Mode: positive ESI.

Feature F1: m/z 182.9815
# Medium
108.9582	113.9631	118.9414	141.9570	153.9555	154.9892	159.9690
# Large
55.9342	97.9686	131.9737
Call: Likely inorganic or metal-containing ion. (p = 0.80). tR 4 s.

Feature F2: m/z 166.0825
# Small
82.0138	123.0133	141.0507
# Medium
103.0538 [C8H7+ (CH5NO2 lost)]	110.0086	118.0346	121.0839	128.0191	146.0293
# Large
120.0805 [C8H10N+ (CH2O2 lost)]
Call: C9H12NO2+; most likely C9H11NO2 as [M+H]+. No structure assigned. (p = 0.89). tR 88 s.

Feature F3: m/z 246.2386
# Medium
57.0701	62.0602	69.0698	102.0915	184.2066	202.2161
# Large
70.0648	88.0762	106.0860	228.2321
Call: Not annotated. tR 405 s.

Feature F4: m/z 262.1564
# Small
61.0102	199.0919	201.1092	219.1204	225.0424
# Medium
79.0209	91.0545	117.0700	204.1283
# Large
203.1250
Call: By mass alone: 117.0700 C9H9+, 91.0545 C7H7+. Often a marker: 91.0545 (benzyl or tropylium); isomers are possible. tR 444 s.

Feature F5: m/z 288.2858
# Medium
55.0542 [C4H7+]	56.0493	57.0694 [C4H9+]	81.0693 [C6H9+]	105.0704
# Large
71.0859 [C5H11+]	88.0750	106.0864	242.2496	270.2811
Call: Ion formula probably C17H38NO2+. A better scan would help confirm this. (p = 0.80). tR 452 s.

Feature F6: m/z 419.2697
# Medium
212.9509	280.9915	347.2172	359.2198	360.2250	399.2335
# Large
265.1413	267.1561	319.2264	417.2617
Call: Not annotated. tR 485 s.

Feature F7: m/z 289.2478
# Medium
83.0858 [C6H11+]	133.1004 [C10H13+ (C10H20O lost)]
# Large
69.0694 [C5H9+]	81.0698 [C6H9+]	93.0699 [C7H9+ (C13H24O lost)]	95.0854 [C7H11+ (C13H22O lost)]	107.0852 [C8H11+ (C12H22O lost)]	109.1008 [C8H13+ (C12H20O lost)]	123.1162 [C9H15+ (C11H18O lost)]	149.1324 [C11H17+ (C9H16O lost)]
Call: Ion formula probably C20H33O+. (p = 0.80). tR 527 s.

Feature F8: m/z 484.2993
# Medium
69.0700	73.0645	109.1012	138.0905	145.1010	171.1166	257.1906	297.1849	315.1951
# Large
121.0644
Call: By mass alone: 171.1166 C13H15+, 145.1010 C11H13+, 109.1012 C8H13+, 69.0700 C5H9+. tR 567 s.

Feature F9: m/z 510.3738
# Medium
89.0594	107.0853 [C8H11+]	133.0862	133.0993	135.1165 [C10H15+]	137.1328 [C10H17+]	147.1174 [C11H15+]	163.1490	173.1344
# Large
46.0647 [C2H8N+]
Call: Ion formula probably C29H52NO6+. (p = 0.59). tR 598 s.

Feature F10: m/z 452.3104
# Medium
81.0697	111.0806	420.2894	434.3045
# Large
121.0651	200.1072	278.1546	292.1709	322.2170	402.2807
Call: Losses from the precursor: H2O to 434.3045. By mass alone: 121.0651 C8H9O+, 111.0806 C7H11O+, 81.0697 C6H9+. Ranked ion formulas (unconfirmed): C29H42NO3+, score 0.21. tR 600 s.

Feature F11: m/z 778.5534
# Small
387.2881 [C25H39O3+]	388.2915	476.3372	502.3527 [C23H53NO8P+]	520.3628	763.5949	764.5969
# Medium
184.0733 [C5H15NO4P+]	762.5904
# Large
778.5632 [precursor]
Call: A weak lead: PS 35:0, C41H80NO10P, [M+H]+. A better scan would help confirm this. (p = 0.70). tR 615 s.

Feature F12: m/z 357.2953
# Large
67.0538 [C5H7+]	69.0695 [C5H9+]	81.0695 [C6H9+]	83.0853 [C6H11+]	95.0857 [C7H11+]	97.1007 [C7H13+]	109.1011 [C8H13+]	121.1013 [C9H13+]	135.1163 [C10H15+]	265.2523 [C18H33O+ (C3H8O3 lost)]
Call: A weak lead: MG 18:1, C21H40O4, [M+H]+. (p = 0.51). tR 616 s.

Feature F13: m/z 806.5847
# Small
185.0771	502.3523 [C23H53NO8P+]	504.3652	520.3629	522.3801	549.4893 [C35H65O4+]	701.5129 [C39H74O8P+ (C4H11NO2 lost)]
# Medium
184.0733 [C5H15NO4P+]	804.5793
# Large
806.5949 [precursor]
Call: A weak lead: PS 37:0, C43H84NO10P, [M+H]+. (p = 0.61). tR 631 s.

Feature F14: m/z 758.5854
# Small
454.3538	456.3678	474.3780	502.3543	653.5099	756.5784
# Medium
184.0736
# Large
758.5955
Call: Ranked ion formulas (unconfirmed): C46H80NO7+, score 0.63. If right, neutral C46H79NO7, [M+H]+. Under C46H80NO7+: fragment formulas: 653.5099 C42H69O5+, 502.3543 C30H48NO5+, 474.3780 C26H52NO6+, 456.3678 C26H50NO5+, 454.3538 C26H48NO5+. tR 644 s.

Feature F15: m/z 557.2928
# Medium
57.0693 [C4H9+]	71.0854 [C5H11+]	81.0699 [C6H9+]	83.0853 [C6H11+]	85.1012 [C6H13+]	95.0856 [C7H11+]	240.2401	314.2774
# Large
239.2372 [C16H31O+]	313.2738 [C19H37O3+]
Call: A weak lead: SQMG 16:0, C25H48O11S, [M+H]+. (p = 0.65). tR 653 s.

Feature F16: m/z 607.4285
# Medium
81.0699 [C6H9+]	91.0544 [C7H7+]	93.0702 [C7H9+]	133.1013 [C10H13+]	201.1643 [C15H21+]	267.2110 [C20H27+]	285.2221 [C20H29O+]	306.2149	359.2590 [C23H35O3+]
# Large
305.2112 [C19H29O3+]
Call: Ion formula probably C39H59O5+. tR 661 s.

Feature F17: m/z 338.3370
# Medium
85.1013 [C6H13+]	95.0857 [C7H11+]	100.0758 [C5H10NO+]
# Large
55.0537 [C4H7+]	57.0694 [C4H9+]	69.0696 [C5H9+]	71.0852 [C5H11+]	81.0697 [C6H9+]	83.0855 [C6H11+]	97.1012 [C7H13+]
Call: A weak lead: FA 22:1 amide, C22H43NO, [M+H]+. (p = 0.57). tR 668 s.

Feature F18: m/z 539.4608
# Medium
76.0392	83.0857 [C6H11+]	109.1021	121.1019 [C9H13+]	135.1164 [C10H15+]	237.2206 [C16H29O+]	286.2486	312.2596
# Large
285.2423 [C17H33O3+]	311.2579 [C19H35O3+]
Call: C33H63O5+; most likely C33H62O5 as [M+H]+. No structure assigned. (p = 0.81). tR 698 s.

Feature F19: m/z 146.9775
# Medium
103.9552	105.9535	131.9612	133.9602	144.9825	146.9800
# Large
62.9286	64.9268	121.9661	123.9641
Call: Likely inorganic or metal-containing ion. (p = 0.80). tR 764 s.

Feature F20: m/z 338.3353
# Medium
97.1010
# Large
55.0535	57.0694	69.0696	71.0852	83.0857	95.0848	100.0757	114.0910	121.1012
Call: By mass alone: 121.1012 C9H13+, 97.1010 C7H13+, 95.0848 C7H11+, 83.0857 C6H11+, 71.0852 C5H11+, 69.0696 C5H9+, 57.0694 C4H9+, 55.0535 C4H7+. tR 799 s.

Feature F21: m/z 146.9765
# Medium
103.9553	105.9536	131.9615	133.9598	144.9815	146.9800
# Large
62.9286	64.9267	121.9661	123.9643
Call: Likely inorganic or metal-containing ion. (p = 0.80). tR 804 s.

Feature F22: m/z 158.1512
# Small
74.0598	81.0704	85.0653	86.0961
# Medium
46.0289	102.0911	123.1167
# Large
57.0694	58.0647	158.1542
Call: By mass alone: 86.0961 C5H12N+. tR 812 s.

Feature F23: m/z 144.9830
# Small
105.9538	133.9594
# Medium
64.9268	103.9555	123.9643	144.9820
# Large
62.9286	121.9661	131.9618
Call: Likely inorganic or metal-containing ion. (p = 0.80). tR 854 s.

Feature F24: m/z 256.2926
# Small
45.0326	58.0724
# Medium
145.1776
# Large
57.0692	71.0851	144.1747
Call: By mass alone: 45.0326 C2H5O+. tR 862 s.

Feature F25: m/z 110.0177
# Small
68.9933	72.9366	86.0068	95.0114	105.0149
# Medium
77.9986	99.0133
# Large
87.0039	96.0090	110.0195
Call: Probably not a sample metabolite as such: magnesium adduct ion, MgC2H7O2Na+. (p = 0.81). tR 963 s.

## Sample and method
Organism: Taonia atomaria
Mass spectrometer: LCMS q-Tof
Preparation in this study: Fronds dipped 5 s in methanol; UHPLC (Kinetex phenylhexyl) with Bruker QToF Impact II, positive ESI; XCMS processing.
Material: algal surface extract
Extract: methanol, 5 s dip
Title: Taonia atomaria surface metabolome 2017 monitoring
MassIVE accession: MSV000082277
